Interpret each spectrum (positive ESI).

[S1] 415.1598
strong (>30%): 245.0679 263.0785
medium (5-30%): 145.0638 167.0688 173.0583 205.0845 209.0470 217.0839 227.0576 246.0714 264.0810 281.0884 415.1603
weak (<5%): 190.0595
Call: Reads as metal adduct ion. Confidence 0.81. RT = 3.5 min

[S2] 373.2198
strong (>30%): 109.1000 [C8H13+] 135.1153 [C10H15+] 137.0951 [C9H13O+] 151.1471 [C11H19+] 175.1476 [C13H19+] 193.1574 [C13H21O+] 211.1681 [C13H23O2+]
medium (5-30%): 95.0849 [C7H11+] 119.0841 [C9H11+] 123.0795 [C8H11O+] 133.0980 136.1190 149.0578 [C9H9O2+] 149.1303 [C11H17+]
Call: C19H33O7+; most likely C19H32O7 as [M+H]+. No structure assigned. Likely class: Fatty Acyls. Confidence 0.96. RT = 3.6 min.
Chance of each structure for C19H32O7 [M+H]+: CC1=CC(=O)CC(C)(C)C1CCC(C)OC1OC(CO)C(O)C(O)C1O (12%) | something else (88%)

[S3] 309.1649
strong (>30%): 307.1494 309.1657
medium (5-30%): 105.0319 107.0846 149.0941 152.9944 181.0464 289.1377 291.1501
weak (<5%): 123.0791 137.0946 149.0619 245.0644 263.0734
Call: Ion formula probably C17H23O5+. The selected precursor is its M+2 isotope peak. RT = 3.6 min

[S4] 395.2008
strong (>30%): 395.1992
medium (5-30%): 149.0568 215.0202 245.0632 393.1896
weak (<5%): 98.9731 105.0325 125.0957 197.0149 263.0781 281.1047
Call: Ion formula probably C19H32NaO7+. Another ion of the same compound would help confirm this. RT = 3.6 min

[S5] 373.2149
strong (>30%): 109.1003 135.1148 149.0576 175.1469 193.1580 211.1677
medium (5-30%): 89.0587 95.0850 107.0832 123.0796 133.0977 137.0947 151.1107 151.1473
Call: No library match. Ranked ion formulas (unconfirmed): C18H33N2O4S+, score 0.14; C21H29N2O4+, score 0.09. By mass alone: 89.0587 C4H9O2+. Often a marker: 89.0587 (polyethylene glycol unit); isomers are possible. RT = 3.6 min

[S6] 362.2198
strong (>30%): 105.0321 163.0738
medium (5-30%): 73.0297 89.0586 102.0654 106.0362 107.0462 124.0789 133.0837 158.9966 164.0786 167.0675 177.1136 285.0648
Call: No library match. No formula scored well. By mass alone: 89.0586 C4H9O2+, 73.0297 C3H5O2+. Often a marker: 89.0586 (polyethylene glycol unit); isomers are possible. RT = 3.6 min

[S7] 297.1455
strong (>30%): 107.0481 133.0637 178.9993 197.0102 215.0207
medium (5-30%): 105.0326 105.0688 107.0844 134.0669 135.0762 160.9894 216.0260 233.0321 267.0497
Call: Ion formula probably C19H21O3+. A better scan would help confirm this. Some main peaks are unassigned, so the spectrum may be mixed. RT = 3.7 min

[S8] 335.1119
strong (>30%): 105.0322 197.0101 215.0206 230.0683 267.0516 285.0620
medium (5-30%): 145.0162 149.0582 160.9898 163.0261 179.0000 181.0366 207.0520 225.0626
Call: Reads as metal adduct ion. Confidence 0.52. RT = 3.7 min

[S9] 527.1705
strong (>30%): 181.0478 [C9H9O4+]
medium (5-30%): 153.0534 [C8H9O3+] 182.0509 185.0793 [C9H13O4+] 199.0584 [C9H11O5+] 325.0893 [C15H17O8+]
weak (<5%): 125.0586 140.0450 154.0609 155.0686 [C8H11O3+] 183.0538 186.0834 343.0999
Call: Tentatively COc1cc(C(=O)OCC2OC(Oc3cc(OC)c(OC)c(OC)c3)C(O)C(O)C2O)cc(OC)c1O or a related isomer (C24H30O13, [M+H]+). Likely class: Tannins. Confidence 0.53. RT = 3.7 min.
Chance of each structure for C24H30O13 [M+H]+: COc1cc(C(=O)OCC2OC(Oc3cc(OC)c(OC)c(OC)c3)C(O)C(O)C2O)cc(OC)c1O (12%) | COc1cc(OC)c(OC2OC(COC(=O)c3cc(OC)c(O)c(OC)c3)C(O)C(O)C2O)c(OC)c1 (in silico) (4%) | something else (84%)

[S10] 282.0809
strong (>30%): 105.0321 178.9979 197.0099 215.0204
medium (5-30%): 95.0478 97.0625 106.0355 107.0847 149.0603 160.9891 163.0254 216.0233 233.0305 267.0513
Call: Reads as metal adduct ion. Confidence 0.51. RT = 3.8 min

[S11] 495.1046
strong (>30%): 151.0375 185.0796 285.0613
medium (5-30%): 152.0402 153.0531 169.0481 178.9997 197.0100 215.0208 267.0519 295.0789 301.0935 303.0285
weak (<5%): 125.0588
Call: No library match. Ranked ion formulas (unconfirmed): C21H23N2O10S+, score 0.08. RT = 3.8 min

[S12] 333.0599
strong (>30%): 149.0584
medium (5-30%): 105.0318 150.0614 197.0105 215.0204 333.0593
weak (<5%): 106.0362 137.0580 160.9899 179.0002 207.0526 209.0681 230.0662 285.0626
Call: [M+Na]+ of C12H14N4O4S; best candidate, uncertain: Sulfadimethoxine, COc1cc(NS(=O)(=O)c2ccc(N)cc2)nc(OC)n1. Likely class: Benzene and substituted derivatives. Another ion of the same compound would help confirm this. Confidence 0.70. RT = 3.9 min

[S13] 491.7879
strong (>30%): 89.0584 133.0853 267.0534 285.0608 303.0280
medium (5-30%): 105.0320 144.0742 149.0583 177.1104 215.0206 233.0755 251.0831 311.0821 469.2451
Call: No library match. No formula scored well. By mass alone: 89.0584 C4H9O2+. Often a marker: 89.0584 (polyethylene glycol unit); isomers are possible. RT = 3.9 min

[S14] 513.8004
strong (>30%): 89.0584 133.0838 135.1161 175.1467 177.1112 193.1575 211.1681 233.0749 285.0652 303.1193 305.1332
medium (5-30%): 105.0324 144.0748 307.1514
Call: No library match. No formula scored well. By mass alone: 144.0748 C5H10N3O2+, 89.0584 C4H9O2+. Often a marker: 89.0584 (polyethylene glycol unit); isomers are possible. RT = 3.9 min

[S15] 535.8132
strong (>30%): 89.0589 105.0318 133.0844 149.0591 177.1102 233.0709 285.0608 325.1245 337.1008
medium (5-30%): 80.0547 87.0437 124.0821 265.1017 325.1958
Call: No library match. No formula scored well. By mass alone: 89.0589 C4H9O2+, 87.0437 C4H7O2+. Often a marker: 89.0589 (polyethylene glycol unit); isomers are possible. RT = 4.0 min

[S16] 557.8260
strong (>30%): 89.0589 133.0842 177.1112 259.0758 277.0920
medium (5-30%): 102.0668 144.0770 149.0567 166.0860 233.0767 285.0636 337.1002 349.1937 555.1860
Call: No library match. No formula scored well. By mass alone: 89.0589 C4H9O2+. Often a marker: 89.0589 (polyethylene glycol unit); isomers are possible. RT = 4.0 min

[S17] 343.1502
strong (>30%): 105.0320 [C7H5O+] 163.0744 [C10H11O2+]
medium (5-30%): 106.0353 137.0958 [C9H13O+] 155.1069 [C9H15O2+] 164.0778 215.0212 247.0827
weak (<5%): 95.0467 149.0953 153.0916 163.0273 198.1839 295.2005
Call: Likely Di(propylene glycol) dibenzoate, CC(COCC(C)OC(=O)c1ccccc1)OC(=O)c1ccccc1 or a close isomer (C20H22O5, [M+H]+). A better scan would help confirm this. Confidence 0.71. RT = 4.0 min.
Chance of each structure for C20H22O5 [M+H]+: Di(propylene glycol) dibenzoate, CC(COCC(C)OC(=O)c1ccccc1)OC(=O)c1ccccc1 (40%) | 2-(2-benzoyloxypropoxy)propyl benzoate, CC(COC(=O)c1ccccc1)OCC(C)OC(=O)c1ccccc1 (23%) | 3-(3-benzoyloxypropoxy)propyl benzoate, O=C(OCCCOCCCOC(=O)c1ccccc1)c1ccccc1 (12%) | 3-(2-benzoyloxypropoxy)propyl benzoate, CC(COCCCOC(=O)c1ccccc1)OC(=O)c1ccccc1 (3%) | something else (22%)

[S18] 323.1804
strong (>30%): 323.1797 [precursor]
medium (5-30%): 95.0483 105.0321 107.0496 [C7H7O+] 123.0413 [C5H8NaO2+] 147.0794 149.0548 175.1088 [C10H16NaO+] 197.0108 215.0203 249.1447 [C13H22NaO3+] 305.1692 [C16H26NaO4+] 321.1343 321.1614
Call: C16H28NaO5+; most likely C16H28O5 as [M+Na]+. No structure assigned. A better scan would help confirm this. Confidence 0.90. RT = 4.1 min

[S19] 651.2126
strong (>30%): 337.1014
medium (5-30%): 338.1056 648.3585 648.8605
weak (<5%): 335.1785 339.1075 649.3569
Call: Ion formula probably C36H36NaO10+. Confidence 0.87. RT = 4.1 min

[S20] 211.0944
strong (>30%): 105.0327 [C7H5O+ benzoyl] 149.0585 [C9H9O2+ (*CCOC(=O)c1ccccc1)]
medium (5-30%): 77.0378 [C6H5+ phenyl] 95.0480 [C6H7O+] 106.0365
weak (<5%): 84.9588 91.0515 93.0690 99.0438 105.0673 107.0465 107.0837 131.0841 150.0613
Call: [M+H]+ of C11H14O4, probably 2-(2-Hydroxyethoxy)ethyl benzoate, O=C(OCCOCCO)c1ccccc1. Likely class: Benzene and substituted derivatives. Confidence 0.75. RT = 4.2 min.
Chance of each structure for C11H14O4 [M+H]+: 2-(2-Hydroxyethoxy)ethyl benzoate, O=C(OCCOCCO)c1ccccc1 (75%) | something else (25%)

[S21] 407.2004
strong (>30%): 251.1238 [C12H20NaO4+] 407.2015 [precursor]
medium (5-30%): 105.0316 107.0479 149.0583 197.0108 215.0197 [C8H7O7+] 252.1249 265.1364 267.0520 293.1345 294.1337 405.1848 405.2224
Call: Ion formula probably C20H32NaO7+. Confidence 0.56. RT = 4.2 min

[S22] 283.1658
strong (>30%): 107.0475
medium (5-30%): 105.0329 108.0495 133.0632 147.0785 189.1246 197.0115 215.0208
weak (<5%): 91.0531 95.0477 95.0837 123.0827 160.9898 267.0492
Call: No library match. Ranked ion formulas (unconfirmed): C14H23N2O4+, score 0.29. RT = 4.2 min

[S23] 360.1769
strong (>30%): 105.0319 [C7H5O+] 163.0740 [C10H11O2+]
medium (5-30%): 106.0360 164.0750 215.0165
weak (<5%): 95.0464 123.0778 125.0928 127.1111 135.1137 145.0142 173.1001 203.1412 285.0646
Call: [M+NH4]+ of C20H22O5; best candidate, uncertain: Di(propylene glycol) dibenzoate, CC(COCC(C)OC(=O)c1ccccc1)OC(=O)c1ccccc1. Likely class: Benzene and substituted derivatives. Confidence 0.61. RT = 4.4 min.
Chance of each structure for C20H22O5 [M+NH4]+: Di(propylene glycol) dibenzoate, CC(COCC(C)OC(=O)c1ccccc1)OC(=O)c1ccccc1 (61%) | 2-(2-benzoyloxypropoxy)propyl benzoate, CC(COC(=O)c1ccccc1)OCC(C)OC(=O)c1ccccc1 (14%) | 2-(1-benzoyloxypropan-2-yloxy)propyl benzoate, CC(COC(=O)c1ccccc1)OC(C)COC(=O)c1ccccc1 (6%) | 3-(3-benzoyloxypropoxy)propyl benzoate, O=C(OCCCOCCCOC(=O)c1ccccc1)c1ccccc1 (4%) | something else (15%)

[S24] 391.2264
strong (>30%): 83.0832 111.0789 [C7H11O+] 125.0951 [C8H13O+] 157.0828 [C9H11F2+] 171.0999 [C9H15O3+] 189.1107 [C9H17O4+] 203.1268 [C10H19O4+] 215.0192 217.1403 [C12H19F2O+] 227.1265 231.1200 245.1382 [C12H21O5+] 262.1164 373.2231
Call: Likely Lubiprostone, CCCCC(F)(F)C1(O)CCC2C(CC(=O)C2CCCCCCC(=O)O)O1 or a close isomer (C20H32F2O5, [M+H]+). A better scan would help confirm this. Confidence 0.84. RT = 4.4 min.
Chance of each structure for C20H32F2O5 [M+H]+: Lubiprostone, CCCCC(F)(F)C1(O)CCC2C(CC(=O)C2CCCCCCC(=O)O)O1 (11%) | something else (89%)

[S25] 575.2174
strong (>30%): 261.1065 [C13H18NaO4+] 337.1002 [C18H18NaO5+]
medium (5-30%): 262.1096 338.1038
weak (<5%): 215.0194 295.0814 311.0533 313.0913 335.1808 337.1998 339.1041 340.0637 358.0780
Call: Ion formula probably C31H36NaO9+. Confidence 0.60. RT = 4.5 min

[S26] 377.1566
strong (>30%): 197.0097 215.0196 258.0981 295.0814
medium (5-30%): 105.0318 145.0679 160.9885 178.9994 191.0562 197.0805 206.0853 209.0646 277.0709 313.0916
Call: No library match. Ranked ion formulas (unconfirmed): C16H29N2O4S2+, score 0.10. RT = 4.6 min

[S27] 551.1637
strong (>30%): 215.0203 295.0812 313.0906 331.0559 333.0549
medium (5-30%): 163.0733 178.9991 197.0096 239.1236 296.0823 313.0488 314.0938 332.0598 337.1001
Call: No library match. Ranked ion formulas (unconfirmed): C23H27N4O12+, score 0.11. RT = 4.7 min

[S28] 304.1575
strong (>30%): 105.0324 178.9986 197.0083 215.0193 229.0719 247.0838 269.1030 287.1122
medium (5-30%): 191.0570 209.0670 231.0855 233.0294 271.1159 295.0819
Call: Reads as calcium adduct ion (CaC16H26NO2+). Confidence 0.56. RT = 4.7 min

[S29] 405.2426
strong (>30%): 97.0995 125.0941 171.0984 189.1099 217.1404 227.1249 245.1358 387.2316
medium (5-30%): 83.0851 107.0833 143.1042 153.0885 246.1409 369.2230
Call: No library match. Ranked ion formulas (unconfirmed): C22H31F2N4O+, score 0.09. Neutral losses: H2O to 387.2316, 2 H2O to 369.2230. By mass alone: 97.0995 C7H13+, 83.0851 C6H11+. RT = 4.7 min

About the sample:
Organism or sample type: Homo sapiens
Instrument: maXis
Study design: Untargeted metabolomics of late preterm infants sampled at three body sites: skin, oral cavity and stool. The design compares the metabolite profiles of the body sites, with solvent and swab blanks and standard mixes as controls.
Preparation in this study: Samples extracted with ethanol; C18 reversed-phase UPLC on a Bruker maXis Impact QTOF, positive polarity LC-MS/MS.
Method: C18 RP-UPLC maXis Impact positive mode
Material: oral cavity swab
Clinical group: healthy late preterm infant
Tags: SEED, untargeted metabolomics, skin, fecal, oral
